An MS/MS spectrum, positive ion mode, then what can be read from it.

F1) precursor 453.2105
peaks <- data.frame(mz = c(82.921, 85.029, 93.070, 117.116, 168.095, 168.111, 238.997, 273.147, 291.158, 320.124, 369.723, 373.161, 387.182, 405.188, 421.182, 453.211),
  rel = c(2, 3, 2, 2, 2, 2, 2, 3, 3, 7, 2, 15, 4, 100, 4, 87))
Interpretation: Likely formula C21H34O9 ([M+Na]+, ion C21H34NaO9+). This scan alone may not settle the call. RT 294 s.
Annotated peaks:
453.211 = C21H34NaO9+ (precursor)
421.182 = C20H30NaO8+ loss of CH4O
405.188 = C20H30NaO7+ loss of CH4O2

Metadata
Sample origin: Helianthus tuberosus
Mass spectrometer: Orbitrap Fusion
Material: leaf
Setting: botanical garden, adult live plants
Project: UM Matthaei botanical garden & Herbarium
